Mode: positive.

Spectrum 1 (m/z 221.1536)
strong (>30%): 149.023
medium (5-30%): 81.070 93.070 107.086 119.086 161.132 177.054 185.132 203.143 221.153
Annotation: Ion C14H21O2+, likely [M+H]+ of C14H20O2; structure open. Some main peaks are unassigned, so the spectrum may be mixed. tR 4.4 min.

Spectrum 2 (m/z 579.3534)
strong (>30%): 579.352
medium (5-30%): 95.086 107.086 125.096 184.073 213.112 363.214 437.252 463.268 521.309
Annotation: Low-mass fragments fit 107.086 C8H11+, 95.086 C7H11+. tR 4.4 min.

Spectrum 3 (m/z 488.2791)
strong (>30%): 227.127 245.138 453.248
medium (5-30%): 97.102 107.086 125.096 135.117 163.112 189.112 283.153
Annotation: Low-mass fragments fit 163.112 C11H15O+, 135.117 C10H15+, 107.086 C8H11+, 97.102 C7H13+. tR 4.4 min.

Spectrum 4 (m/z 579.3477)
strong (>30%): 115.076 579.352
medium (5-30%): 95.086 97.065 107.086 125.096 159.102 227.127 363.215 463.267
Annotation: Tentative composition C30H52NaO9+. Another ion of the same compound would help confirm this. (p = 0.63). tR 4.5 min.
Peak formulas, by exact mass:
m/z 579.352 C30H52NaO9+ (precursor)
m/z 463.267 C24H40NaO7+
m/z 363.215 C19H32NaO5+
m/z 227.127 C12H19O4+
m/z 159.102 C8H15O3+
m/z 115.076 C6H11O2+
m/z 107.086 C8H11+
m/z 97.065 C6H9O+
m/z 95.086 C7H11+

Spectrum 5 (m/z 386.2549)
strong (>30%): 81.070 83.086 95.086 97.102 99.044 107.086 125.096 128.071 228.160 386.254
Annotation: Tentative composition C20H36NO6+. This scan alone may not settle the call. (p = 0.65). tR 4.4 min.
Peak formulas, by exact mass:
m/z 386.254 C20H36NO6+ (precursor)
m/z 228.160 C12H22NO3+
m/z 128.071 C6H10NO2+
m/z 107.086 C8H11+
m/z 99.044 C5H7O2+
m/z 97.102 C7H13+
m/z 95.086 C7H11+
m/z 83.086 C6H11+
m/z 81.070 C6H9+

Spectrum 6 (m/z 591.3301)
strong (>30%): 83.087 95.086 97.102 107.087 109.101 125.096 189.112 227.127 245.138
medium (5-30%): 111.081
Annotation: Low-mass fragments fit 111.081 C7H11O+, 109.101 C8H13+, 97.102 C7H13+, 95.086 C7H11+. tR 4.4 min.

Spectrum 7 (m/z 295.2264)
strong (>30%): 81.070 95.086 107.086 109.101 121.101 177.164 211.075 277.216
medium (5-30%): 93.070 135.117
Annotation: Ion C18H31O3+, likely [M+H]+ of C18H30O3; structure open. (p = 0.96). tR 4.3 min.
Peak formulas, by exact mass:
m/z 277.216 C18H29O2+
m/z 177.164 C13H21+
m/z 135.117 C10H15+
m/z 121.101 C9H13+
m/z 109.101 C8H13+
m/z 107.086 C8H11+
m/z 95.086 C7H11+
m/z 93.070 C7H9+
m/z 81.070 C6H9+

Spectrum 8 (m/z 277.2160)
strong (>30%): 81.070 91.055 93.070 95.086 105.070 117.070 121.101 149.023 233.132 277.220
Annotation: Composition C18H29O2+; not identified further. (p = 1.00). tR 4.4 min.
Peak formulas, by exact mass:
m/z 121.101 C9H13+
m/z 117.070 C9H9+
m/z 105.070 C8H9+
m/z 95.086 C7H11+
m/z 93.070 C7H9+
m/z 91.055 C7H7+
m/z 81.070 C6H9+

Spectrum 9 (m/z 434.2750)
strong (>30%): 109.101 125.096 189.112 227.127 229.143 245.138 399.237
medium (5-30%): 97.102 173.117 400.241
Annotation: Ion C21H40NO8+, likely [M+NH4]+ of C21H36O8; structure open. (p = 0.99). tR 4.3 min.
Peak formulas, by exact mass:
m/z 399.237 C21H35O7+
m/z 245.138 C12H21O5+
m/z 229.143 C12H21O4+
m/z 227.127 C12H19O4+
m/z 189.112 C9H17O4+
m/z 173.117 C9H17O3+
m/z 109.101 C8H13+
m/z 97.102 C7H13+

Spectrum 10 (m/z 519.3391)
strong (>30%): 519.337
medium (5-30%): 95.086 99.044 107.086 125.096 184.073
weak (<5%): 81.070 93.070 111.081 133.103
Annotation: Low-mass fragments fit 111.081 C7H11O+, 107.086 C8H11+, 99.044 C5H7O2+, 95.086 C7H11+, 93.070 C7H9+, 81.070 C6H9+. tR 4.3 min.

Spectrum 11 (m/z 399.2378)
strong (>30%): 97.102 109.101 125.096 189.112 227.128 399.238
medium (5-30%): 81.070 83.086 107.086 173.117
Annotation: Ion C21H35O7+, likely [M+H]+ of C21H34O7; structure open. (p = 0.72). tR 4.4 min.
Peak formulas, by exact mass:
m/z 399.238 C21H35O7+ (precursor)
m/z 227.128 C12H19O4+
m/z 189.112 C9H17O4+
m/z 173.117 C9H17O3+
m/z 109.101 C8H13+
m/z 107.086 C8H11+
m/z 97.102 C7H13+
m/z 83.086 C6H11+
m/z 81.070 C6H9+

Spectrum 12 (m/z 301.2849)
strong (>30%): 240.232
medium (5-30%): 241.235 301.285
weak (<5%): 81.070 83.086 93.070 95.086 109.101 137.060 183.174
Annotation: [M+H]+ of C17H36N2O2; probably lauramidopropyl dimethylamine oxide, CCCCCCCCCCCC(=O)NCCC[N+](C)(C)[O-] or a near isomer. (p = 0.76). tR 4.5 min.
Ranked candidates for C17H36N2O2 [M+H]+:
lauramidopropyl dimethylamine oxide, CCCCCCCCCCCC(=O)NCCC[N+](C)(C)[O-] 0.76
not listed 0.24
Peak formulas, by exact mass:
m/z 301.285 C17H37N2O2+ (precursor)
m/z 240.232 C15H30NO+

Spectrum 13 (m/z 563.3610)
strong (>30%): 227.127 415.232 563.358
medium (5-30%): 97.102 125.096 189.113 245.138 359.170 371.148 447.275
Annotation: Low-mass fragments fit 97.102 C7H13+. tR 4.3 min.

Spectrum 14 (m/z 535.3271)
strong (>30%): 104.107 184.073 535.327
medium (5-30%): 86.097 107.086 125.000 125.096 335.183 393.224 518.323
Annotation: Low-mass fragments fit 107.086 C8H11+, 104.107 C5H14NO+, 86.097 C5H12N+. tR 4.4 min.

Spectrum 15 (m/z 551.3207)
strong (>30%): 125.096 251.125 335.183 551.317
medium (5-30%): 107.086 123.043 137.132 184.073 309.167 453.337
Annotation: Low-mass fragments fit 137.132 C10H17+, 107.086 C8H11+. tR 4.4 min.

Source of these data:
Listed for the study as a whole: Homo sapiens, environmental samples
Instrument: Orbitrap (Q-Exactive)
Preparation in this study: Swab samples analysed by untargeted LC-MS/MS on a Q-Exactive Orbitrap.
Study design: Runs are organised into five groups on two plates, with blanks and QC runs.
Sample metadata: material: swab
